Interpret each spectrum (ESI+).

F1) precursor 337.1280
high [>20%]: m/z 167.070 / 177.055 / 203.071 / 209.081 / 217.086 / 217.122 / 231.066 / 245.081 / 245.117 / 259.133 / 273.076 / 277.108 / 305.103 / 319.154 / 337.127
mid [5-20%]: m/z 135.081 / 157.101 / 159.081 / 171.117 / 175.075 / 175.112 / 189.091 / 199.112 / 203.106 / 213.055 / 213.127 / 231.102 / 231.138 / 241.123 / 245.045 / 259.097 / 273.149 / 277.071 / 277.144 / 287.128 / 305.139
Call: Likely formula C17H20O7 ([M+H]+, ion C17H21O7+). tR 4.1 min.
Peak assignments: 135.081 C9H11O+ | 157.101 C12H13+ | 159.081 C11H11O+ | 167.070 C9H11O3+ | 171.117 C13H15+ | 175.075 C11H11O2+ | 175.112 C12H15O+ | 177.055 C10H9O3+ | 189.091 C12H13O2+ | 199.112 C14H15O+ | 203.071 C12H11O3+ | 209.081 C11H13O4+ | 213.127 C15H17O+ | 217.086 C13H13O3+ | 217.122 C14H17O2+ | 231.066 C13H11O4+ | 231.102 C14H15O3+ | 231.138 C15H19O2+ | 241.123 C16H17O2+ loss of CH4O5 | 245.081 C14H13O4+ loss of C3H8O3 | 245.117 C15H17O3+ loss of C2H4O4 | 259.097 C15H15O4+ loss of C2H6O3 | 259.133 C16H19O3+ loss of CH2O4 | 273.076 C15H13O5+ loss of C2H8O2 | 277.071 C14H13O6+ loss of C3H8O | 277.108 C15H17O5+ loss of C2H4O2 | 305.103 C16H17O6+ loss of CH4O | 337.127 C17H21O7+ precursor

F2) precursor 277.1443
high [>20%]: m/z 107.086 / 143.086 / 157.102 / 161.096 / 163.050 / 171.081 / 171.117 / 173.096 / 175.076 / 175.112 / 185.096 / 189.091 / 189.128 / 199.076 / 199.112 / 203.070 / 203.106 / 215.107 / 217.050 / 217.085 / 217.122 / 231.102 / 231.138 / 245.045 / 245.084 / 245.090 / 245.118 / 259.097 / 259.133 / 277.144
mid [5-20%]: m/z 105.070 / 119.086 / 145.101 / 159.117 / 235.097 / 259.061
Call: Composition C16H21O4+; not identified further. tR 4.2 min.
Peak assignments: 105.070 C8H9+ | 107.086 C8H11+ | 119.086 C9H11+ | 143.086 C11H11+ | 145.101 C11H13+ | 157.102 C12H13+ | 159.117 C12H15+ | 161.096 C11H13O+ | 171.081 C12H11O+ | 171.117 C13H15+ | 173.096 C12H13O+ | 175.076 C11H11O2+ | 175.112 C12H15O+ | 185.096 C13H13O+ loss of C3H8O3 | 189.091 C12H13O2+ loss of C4H8O2 | 189.128 C13H17O+ loss of C3H4O3 | 199.076 C13H11O2+ loss of C3H10O2 | 199.112 C14H15O+ loss of C2H6O3 | 203.070 C12H11O3+ loss of C4H10O | 203.106 C13H15O2+ loss of C3H6O2 | 215.107 C14H15O2+ loss of C2H6O2 | 231.102 C14H15O3+ loss of C2H6O | 231.138 C15H19O2+ loss of CH2O2 | 235.097 C13H15O4+ loss of C3H6 | 245.118 C15H17O3+ loss of CH4O | 259.133 C16H19O3+ loss of H2O | 277.144 C16H21O4+ precursor

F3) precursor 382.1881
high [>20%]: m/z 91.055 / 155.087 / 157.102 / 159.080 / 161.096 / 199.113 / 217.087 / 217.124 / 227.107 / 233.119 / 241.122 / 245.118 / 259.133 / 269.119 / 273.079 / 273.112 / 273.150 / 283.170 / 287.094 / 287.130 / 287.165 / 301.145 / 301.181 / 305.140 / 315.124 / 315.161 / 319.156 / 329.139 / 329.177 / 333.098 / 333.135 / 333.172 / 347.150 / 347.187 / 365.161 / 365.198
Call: Likely formula C19H24O7 ([M+NH4]+, ion C19H28NO7+). A better scan would help confirm this. tR 4.2 min.
Peak assignments: 91.055 C7H7+ | 155.087 C12H11+ | 157.102 C12H13+ | 159.080 C11H11O+ | 161.096 C11H13O+ | 199.113 C14H15O+ | 217.087 C13H13O3+ | 217.124 C14H17O2+ | 233.119 C14H17O3+ | 241.122 C16H17O2+ | 245.118 C15H17O3+ | 259.133 C16H19O3+ | 269.119 C17H17O3+ | 273.112 C16H17O4+ | 273.150 C17H21O3+ | 287.094 C16H15O5+ loss of C3H13NO2 | 287.130 C17H19O4+ loss of C2H9NO3 | 287.165 C18H23O3+ loss of CH5NO4 | 301.145 C18H21O4+ loss of CH7NO3 | 305.140 C17H21O5+ loss of C2H7NO2 | 315.124 C18H19O5+ loss of CH9NO2 | 319.156 C18H23O5+ loss of CH5NO2 | 329.139 C19H21O5+ loss of 2 H2O + NH3 | 333.135 C18H21O6+ loss of CH7NO | 347.150 C19H23O6+ loss of H2O + NH3 | 365.161 C19H25O7+ loss of NH3

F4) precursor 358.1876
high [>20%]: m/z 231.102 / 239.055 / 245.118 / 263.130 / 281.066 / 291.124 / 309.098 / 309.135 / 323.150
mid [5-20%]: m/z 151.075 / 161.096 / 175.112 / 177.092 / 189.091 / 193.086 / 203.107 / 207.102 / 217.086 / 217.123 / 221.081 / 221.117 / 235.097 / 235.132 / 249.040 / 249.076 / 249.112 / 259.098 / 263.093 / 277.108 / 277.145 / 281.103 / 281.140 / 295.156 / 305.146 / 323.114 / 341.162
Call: Likely formula C17H24O7 ([M+NH4]+, ion C17H28NO7+). Much of the strong signal is not assigned to this ion. tR 4.2 min.

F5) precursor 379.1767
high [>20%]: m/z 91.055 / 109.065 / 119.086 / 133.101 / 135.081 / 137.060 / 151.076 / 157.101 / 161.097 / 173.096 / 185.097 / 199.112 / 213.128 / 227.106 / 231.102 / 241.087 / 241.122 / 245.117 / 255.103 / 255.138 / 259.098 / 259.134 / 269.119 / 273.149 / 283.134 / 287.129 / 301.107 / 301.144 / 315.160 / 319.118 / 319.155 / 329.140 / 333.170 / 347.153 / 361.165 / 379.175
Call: Likely formula C20H26O7 ([M+H]+, ion C20H27O7+). tR 4.2 min.
Peak assignments: 91.055 C7H7+ | 109.065 C7H9O+ | 119.086 C9H11+ | 133.101 C10H13+ | 135.081 C9H11O+ | 137.060 C8H9O2+ | 151.076 C9H11O2+ | 157.101 C12H13+ | 161.097 C11H13O+ | 173.096 C12H13O+ | 185.097 C13H13O+ | 199.112 C14H15O+ | 213.128 C15H17O+ | 227.106 C15H15O2+ | 231.102 C14H15O3+ | 241.122 C16H17O2+ | 255.138 C17H19O2+ | 259.098 C15H15O4+ | 259.134 C16H19O3+ | 269.119 C17H17O3+ | 273.149 C17H21O3+ | 283.134 C18H19O3+ loss of C2H8O4 | 287.129 C17H19O4+ loss of C3H8O3 | 301.107 C17H17O5+ loss of C3H10O2 | 301.144 C18H21O4+ loss of C2H6O3 | 315.160 C19H23O4+ loss of CH2O2 + H2O | 319.118 C17H19O6+ loss of C3H8O | 319.155 C18H23O5+ loss of C2H4O2 | 329.140 C19H21O5+ loss of CH6O2 | 333.170 C19H25O5+ loss of CH2O2 | 361.165 C20H25O6+ loss of H2O | 379.175 C20H27O7+ precursor

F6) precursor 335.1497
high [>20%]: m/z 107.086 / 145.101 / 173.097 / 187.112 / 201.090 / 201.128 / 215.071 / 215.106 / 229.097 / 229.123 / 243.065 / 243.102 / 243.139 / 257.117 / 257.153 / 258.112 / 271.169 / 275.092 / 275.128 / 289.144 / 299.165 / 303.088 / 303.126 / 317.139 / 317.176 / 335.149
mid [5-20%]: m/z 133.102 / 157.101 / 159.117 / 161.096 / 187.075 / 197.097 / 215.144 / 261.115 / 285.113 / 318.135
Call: Composition C18H23O6+; not identified further. tR 4.3 min.
Peak assignments: 107.086 C8H11+ | 133.102 C10H13+ | 145.101 C11H13+ | 157.101 C12H13+ | 159.117 C12H15+ | 161.096 C11H13O+ | 173.097 C12H13O+ | 187.075 C12H11O2+ | 187.112 C13H15O+ | 197.097 C14H13O+ | 201.128 C14H17O+ | 215.071 C13H11O3+ | 215.106 C14H15O2+ | 215.144 C15H19O+ | 229.123 C15H17O2+ | 243.102 C15H15O3+ loss of C3H8O3 | 243.139 C16H19O2+ loss of C2H4O4 | 257.117 C16H17O3+ loss of C2H6O3 | 257.153 C17H21O2+ loss of CH2O4 | 275.092 C15H15O5+ loss of C3H8O | 275.128 C16H19O4+ loss of C2H4O2 | 285.113 C17H17O4+ loss of CH6O2 | 289.144 C17H21O4+ loss of CH2O2 | 317.139 C18H21O5+ loss of H2O | 335.149 C18H23O6+ precursor

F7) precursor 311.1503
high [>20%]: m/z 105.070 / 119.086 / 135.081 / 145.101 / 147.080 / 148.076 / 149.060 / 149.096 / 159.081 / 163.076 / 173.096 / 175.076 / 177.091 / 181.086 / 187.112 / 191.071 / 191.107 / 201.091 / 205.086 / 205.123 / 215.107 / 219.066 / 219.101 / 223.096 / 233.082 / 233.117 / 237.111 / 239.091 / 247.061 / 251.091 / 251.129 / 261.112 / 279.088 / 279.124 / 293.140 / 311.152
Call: Likely formula C16H22O6 ([M+H]+, ion C16H23O6+). tR 4.3 min.
Peak assignments: 105.070 C8H9+ | 119.086 C9H11+ | 135.081 C9H11O+ | 145.101 C11H13+ | 147.080 C10H11O+ | 149.060 C9H9O2+ | 149.096 C10H13O+ | 159.081 C11H11O+ | 163.076 C10H11O2+ | 173.096 C12H13O+ | 175.076 C11H11O2+ | 177.091 C11H13O2+ | 181.086 C10H13O3+ | 187.112 C13H15O+ | 191.071 C11H11O3+ | 191.107 C12H15O2+ | 201.091 C13H13O2+ | 205.086 C12H13O3+ | 205.123 C13H17O2+ | 215.107 C14H15O2+ loss of C2H8O4 | 219.101 C13H15O3+ loss of C3H8O3 | 233.082 C13H13O4+ loss of C3H10O2 | 233.117 C14H17O3+ loss of C2H6O3 | 239.091 C12H15O5+ loss of C4H8O | 251.129 C14H19O4+ loss of C2H4O2 | 261.112 C15H17O4+ loss of CH6O2 | 279.124 C15H19O5+ loss of CH4O | 293.140 C16H21O5+ loss of H2O | 311.152 C16H23O6+ precursor

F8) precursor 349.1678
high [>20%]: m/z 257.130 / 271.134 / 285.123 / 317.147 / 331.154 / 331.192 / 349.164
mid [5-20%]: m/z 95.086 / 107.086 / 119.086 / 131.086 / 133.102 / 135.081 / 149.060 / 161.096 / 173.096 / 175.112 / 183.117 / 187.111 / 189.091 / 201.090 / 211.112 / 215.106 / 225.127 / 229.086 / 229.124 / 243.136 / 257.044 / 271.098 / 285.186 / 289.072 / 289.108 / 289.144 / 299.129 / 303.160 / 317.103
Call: Low-mass fragments fit 133.102 C10H13+, 131.086 C10H11+, 119.086 C9H11+, 107.086 C8H11+, 95.086 C7H11+. tR 4.3 min.

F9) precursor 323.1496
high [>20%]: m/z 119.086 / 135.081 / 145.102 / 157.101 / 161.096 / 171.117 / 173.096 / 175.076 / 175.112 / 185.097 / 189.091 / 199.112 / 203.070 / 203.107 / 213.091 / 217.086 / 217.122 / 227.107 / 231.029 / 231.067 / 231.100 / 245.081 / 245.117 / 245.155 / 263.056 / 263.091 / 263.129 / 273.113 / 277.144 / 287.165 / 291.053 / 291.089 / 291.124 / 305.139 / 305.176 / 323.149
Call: Likely formula C17H22O6 ([M+H]+, ion C17H23O6+). tR 4.3 min.
Peak assignments: 119.086 C9H11+ | 135.081 C9H11O+ | 145.102 C11H13+ | 157.101 C12H13+ | 161.096 C11H13O+ | 171.117 C13H15+ | 173.096 C12H13O+ | 175.076 C11H11O2+ | 175.112 C12H15O+ | 185.097 C13H13O+ | 189.091 C12H13O2+ | 199.112 C14H15O+ | 203.070 C12H11O3+ | 203.107 C13H15O2+ | 213.091 C14H13O2+ | 217.086 C13H13O3+ | 217.122 C14H17O2+ | 227.107 C15H15O2+ loss of C2H8O4 | 245.081 C14H13O4+ loss of C3H10O2 | 245.117 C15H17O3+ loss of C2H6O3 | 245.155 C16H21O2+ loss of CH2O4 | 263.129 C15H19O4+ loss of C2H4O2 | 273.113 C16H17O4+ loss of CH6O2 | 277.144 C16H21O4+ loss of CH2O2 | 291.124 C16H19O5+ loss of CH4O | 305.139 C17H21O5+ loss of H2O | 323.149 C17H23O6+ precursor

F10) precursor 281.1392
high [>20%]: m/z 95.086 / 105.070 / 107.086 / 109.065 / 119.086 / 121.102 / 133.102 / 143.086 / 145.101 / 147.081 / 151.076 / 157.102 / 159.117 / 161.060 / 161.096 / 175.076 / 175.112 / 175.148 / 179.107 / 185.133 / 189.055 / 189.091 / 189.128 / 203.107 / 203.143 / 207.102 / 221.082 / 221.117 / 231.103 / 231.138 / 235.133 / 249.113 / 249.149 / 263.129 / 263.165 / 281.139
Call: Composition C15H21O5+; not identified further. tR 4.4 min.
Peak assignments: 95.086 C7H11+ | 105.070 C8H9+ | 107.086 C8H11+ | 109.065 C7H9O+ | 119.086 C9H11+ | 121.102 C9H13+ | 133.102 C10H13+ | 143.086 C11H11+ | 145.101 C11H13+ | 147.081 C10H11O+ | 151.076 C9H11O2+ | 157.102 C12H13+ | 159.117 C12H15+ | 161.060 C10H9O2+ | 161.096 C11H13O+ | 175.076 C11H11O2+ | 175.112 C12H15O+ | 179.107 C11H15O2+ | 185.133 C14H17+ loss of CH4O5 | 189.091 C12H13O2+ loss of C3H8O3 | 189.128 C13H17O+ loss of C2H4O4 | 203.107 C13H15O2+ loss of C2H6O3 | 203.143 C14H19O+ loss of CH2O4 | 207.102 C12H15O3+ loss of C3H6O2 | 221.082 C12H13O4+ loss of C3H8O | 221.117 C13H17O3+ loss of C2H4O2 | 231.103 C14H15O3+ loss of CH6O2 | 235.133 C14H19O3+ loss of CH2O2 | 249.113 C14H17O4+ loss of CH4O | 263.129 C15H19O4+ loss of H2O | 281.139 C15H21O5+ precursor

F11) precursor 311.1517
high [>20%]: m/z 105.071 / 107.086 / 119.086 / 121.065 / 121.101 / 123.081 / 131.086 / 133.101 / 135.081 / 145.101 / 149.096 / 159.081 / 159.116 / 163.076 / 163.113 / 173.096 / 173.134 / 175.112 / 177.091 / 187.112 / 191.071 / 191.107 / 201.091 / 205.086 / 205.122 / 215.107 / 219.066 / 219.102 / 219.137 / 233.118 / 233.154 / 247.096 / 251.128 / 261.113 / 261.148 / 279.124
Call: Low-mass fragments fit 173.134 C13H17+, 163.113 C11H15O+, 145.101 C11H13+, 133.101 C10H13+, 131.086 C10H11+, 123.081 C8H11O+, 121.101 C9H13+, 119.086 C9H11+, 107.086 C8H11+, 105.071 C8H9+. Tentative formulas, best first: C16H24ClN2O2+ (score 0.19, explains 70%). tR 4.6 min.

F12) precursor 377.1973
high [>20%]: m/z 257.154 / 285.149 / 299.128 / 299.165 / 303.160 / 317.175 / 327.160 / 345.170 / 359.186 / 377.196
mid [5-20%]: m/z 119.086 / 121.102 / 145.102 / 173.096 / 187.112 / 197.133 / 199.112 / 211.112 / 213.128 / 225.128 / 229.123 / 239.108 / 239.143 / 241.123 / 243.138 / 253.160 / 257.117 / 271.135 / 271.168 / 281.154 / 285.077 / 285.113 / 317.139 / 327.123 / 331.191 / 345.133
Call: Best ion formula, uncertain: C21H29O6+. tR 4.6 min.
Peak assignments: 119.086 C9H11+ | 121.102 C9H13+ | 145.102 C11H13+ | 173.096 C12H13O+ | 187.112 C13H15O+ | 197.133 C15H17+ | 199.112 C14H15O+ | 211.112 C15H15O+ | 213.128 C15H17O+ | 225.128 C16H17O+ | 229.123 C15H17O2+ | 239.143 C17H19O+ | 241.123 C16H17O2+ | 243.138 C16H19O2+ | 253.160 C18H21O+ | 257.117 C16H17O3+ | 257.154 C17H21O2+ | 271.135 C17H19O3+ | 281.154 C19H21O2+ loss of C2H8O4 | 285.149 C18H21O3+ loss of C3H8O3 | 299.128 C18H19O4+ loss of C3H10O2 | 299.165 C19H23O3+ loss of C2H6O3 | 303.160 C18H23O4+ loss of C3H6O2 | 317.139 C18H21O5+ loss of C3H8O | 317.175 C19H25O4+ loss of C2H4O2 | 327.160 C20H23O4+ loss of CH6O2 | 331.191 C20H27O4+ loss of CH2O2 | 345.170 C20H25O5+ loss of CH4O | 359.186 C21H27O5+ loss of H2O | 377.196 C21H29O6+ precursor

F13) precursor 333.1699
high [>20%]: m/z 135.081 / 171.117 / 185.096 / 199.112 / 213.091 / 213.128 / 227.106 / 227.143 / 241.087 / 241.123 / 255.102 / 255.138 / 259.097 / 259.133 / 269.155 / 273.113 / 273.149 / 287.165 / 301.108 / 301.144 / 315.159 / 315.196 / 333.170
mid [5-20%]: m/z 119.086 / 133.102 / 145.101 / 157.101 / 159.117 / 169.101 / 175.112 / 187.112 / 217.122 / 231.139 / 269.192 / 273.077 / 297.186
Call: Composition C19H25O5+; not identified further. tR 4.6 min.
Peak assignments: 119.086 C9H11+ | 133.102 C10H13+ | 135.081 C9H11O+ | 145.101 C11H13+ | 157.101 C12H13+ | 159.117 C12H15+ | 169.101 C13H13+ | 171.117 C13H15+ | 175.112 C12H15O+ | 185.096 C13H13O+ | 187.112 C13H15O+ | 199.112 C14H15O+ | 213.091 C14H13O2+ | 213.128 C15H17O+ | 217.122 C14H17O2+ | 227.106 C15H15O2+ | 231.139 C15H19O2+ | 241.123 C16H17O2+ loss of C3H8O3 | 255.102 C16H15O3+ loss of C3H10O2 | 255.138 C17H19O2+ loss of C2H6O3 | 259.097 C15H15O4+ loss of C4H10O | 259.133 C16H19O3+ loss of C3H6O2 | 269.155 C18H21O2+ loss of CH2O2 + H2O | 273.113 C16H17O4+ loss of C3H8O | 273.149 C17H21O3+ loss of C2H4O2 | 287.165 C18H23O3+ loss of CH2O2 | 301.144 C18H21O4+ loss of CH4O | 315.159 C19H23O4+ loss of H2O | 333.170 C19H25O5+ precursor

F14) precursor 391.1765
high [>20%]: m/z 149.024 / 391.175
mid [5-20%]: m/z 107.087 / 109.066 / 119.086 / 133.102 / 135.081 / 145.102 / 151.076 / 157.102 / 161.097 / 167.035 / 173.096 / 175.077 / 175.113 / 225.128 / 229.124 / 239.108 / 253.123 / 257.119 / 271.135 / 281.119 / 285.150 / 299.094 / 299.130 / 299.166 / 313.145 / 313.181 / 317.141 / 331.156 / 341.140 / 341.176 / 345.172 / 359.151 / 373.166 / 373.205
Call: Likely formula C21H26O7 ([M+H]+, ion C21H27O7+). tR 4.6 min.
Peak assignments: 107.087 C8H11+ | 109.066 C7H9O+ | 119.086 C9H11+ | 133.102 C10H13+ | 135.081 C9H11O+ | 145.102 C11H13+ | 149.024 C8H5O3+ | 151.076 C9H11O2+ | 157.102 C12H13+ | 161.097 C11H13O+ | 167.035 C8H7O4+ | 173.096 C12H13O+ | 175.077 C11H11O2+ | 175.113 C12H15O+ | 225.128 C16H17O+ | 229.124 C15H17O2+ | 239.108 C16H15O2+ | 253.123 C17H17O2+ | 257.119 C16H17O3+ | 271.135 C17H19O3+ | 281.119 C18H17O3+ | 285.150 C18H21O3+ | 299.130 C18H19O4+ loss of C3H8O3 | 299.166 C19H23O3+ loss of C2H4O4 | 313.145 C19H21O4+ loss of C2H6O3 | 313.181 C20H25O3+ loss of CH2O4 | 317.141 C18H21O5+ loss of C3H6O2 | 331.156 C19H23O5+ loss of C2H4O2 | 341.140 C20H21O5+ loss of CH6O2 | 345.172 C20H25O5+ loss of CH2O2 | 359.151 C20H23O6+ loss of CH4O | 373.166 C21H25O6+ loss of H2O | 391.175 C21H27O7+ precursor

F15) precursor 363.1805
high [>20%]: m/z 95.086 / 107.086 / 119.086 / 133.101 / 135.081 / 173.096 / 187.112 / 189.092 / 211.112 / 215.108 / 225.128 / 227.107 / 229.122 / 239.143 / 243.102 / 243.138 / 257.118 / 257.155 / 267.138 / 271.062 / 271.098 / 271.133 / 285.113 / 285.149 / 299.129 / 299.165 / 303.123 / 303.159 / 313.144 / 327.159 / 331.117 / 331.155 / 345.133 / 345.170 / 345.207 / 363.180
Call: Likely formula C20H26O6 ([M+H]+, ion C20H27O6+). tR 4.6 min.
Peak assignments: 95.086 C7H11+ | 107.086 C8H11+ | 119.086 C9H11+ | 133.101 C10H13+ | 135.081 C9H11O+ | 173.096 C12H13O+ | 187.112 C13H15O+ | 189.092 C12H13O2+ | 211.112 C15H15O+ | 215.108 C14H15O2+ | 225.128 C16H17O+ | 227.107 C15H15O2+ | 229.122 C15H17O2+ | 239.143 C17H19O+ | 243.102 C15H15O3+ | 243.138 C16H19O2+ | 257.118 C16H17O3+ | 257.155 C17H21O2+ | 267.138 C18H19O2+ loss of C2H8O4 | 271.133 C17H19O3+ loss of C3H8O3 | 285.113 C17H17O4+ loss of C3H10O2 | 285.149 C18H21O3+ loss of C2H6O3 | 299.129 C18H19O4+ loss of C2H8O2 | 299.165 C19H23O3+ loss of CH2O2 + H2O | 303.123 C17H19O5+ loss of C3H8O | 303.159 C18H23O4+ loss of C2H4O2 | 313.144 C19H21O4+ loss of CH6O2 | 327.159 C20H23O4+ loss of 2 H2O | 331.155 C19H23O5+ loss of CH4O | 345.170 C20H25O5+ loss of H2O | 363.180 C20H27O6+ precursor

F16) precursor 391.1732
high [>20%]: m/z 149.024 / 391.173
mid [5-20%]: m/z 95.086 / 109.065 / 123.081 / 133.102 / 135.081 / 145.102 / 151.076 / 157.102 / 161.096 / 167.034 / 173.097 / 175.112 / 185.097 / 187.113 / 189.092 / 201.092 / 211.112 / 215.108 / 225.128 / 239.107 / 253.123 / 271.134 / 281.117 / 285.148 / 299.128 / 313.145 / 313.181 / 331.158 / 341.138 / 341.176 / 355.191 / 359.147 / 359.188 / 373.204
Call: Likely formula C21H26O7 ([M+H]+, ion C21H27O7+). A better scan would help confirm this. tR 4.6 min.
Chance of each structure for C21H26O7 [M+H]+: Salvinorin B, COC(=O)C1CC(O)C(=O)C2C1(C)CCC1C(=O)OC(c3ccoc3)CC12C (0.35) | C=C1CC23CC1(O)CCC2C12C=COC(O1)C(C)(C(=O)OC)C2C3C(=O)OC (0.09) | COC1=CC(O)C2CC3OC(=O)CC4C(C)=C(OC)C(=O)C(C2(C)C1=O)C34C (0.05) | COC1=CCC2CC3OC(=O)CC4(O)C(C)=C(OC)C(=O)C(C2(C)C1=O)C34C (in silico) (0.03) | not listed (0.48)
Peak assignments: 95.086 C7H11+ | 109.065 C7H9O+ | 123.081 C8H11O+ | 133.102 C10H13+ | 135.081 C9H11O+ | 145.102 C11H13+ | 149.024 C8H5O3+ | 151.076 C9H11O2+ | 157.102 C12H13+ | 161.096 C11H13O+ | 167.034 C8H7O4+ | 173.097 C12H13O+ | 175.112 C12H15O+ | 185.097 C13H13O+ | 187.113 C13H15O+ | 189.092 C12H13O2+ | 201.092 C13H13O2+ | 211.112 C15H15O+ | 215.108 C14H15O2+ | 225.128 C16H17O+ | 239.107 C16H15O2+ | 253.123 C17H17O2+ | 271.134 C17H19O3+ | 281.117 C18H17O3+ | 285.148 C18H21O3+ | 299.128 C18H19O4+ loss of C3H8O3 | 313.145 C19H21O4+ loss of C2H6O3 | 313.181 C20H25O3+ loss of CH2O4 | 341.138 C20H21O5+ loss of CH6O2 | 391.173 C21H27O7+ precursor

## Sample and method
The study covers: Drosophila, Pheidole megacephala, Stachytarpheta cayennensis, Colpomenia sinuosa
Mass spectrometer: Q Exactive
Method: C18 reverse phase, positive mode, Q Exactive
Material: seawater dissolved organic matter
Extract: methanol (100%)
Latitude and longitude as deposited: 21.62 N, 158.01 W
Dataset: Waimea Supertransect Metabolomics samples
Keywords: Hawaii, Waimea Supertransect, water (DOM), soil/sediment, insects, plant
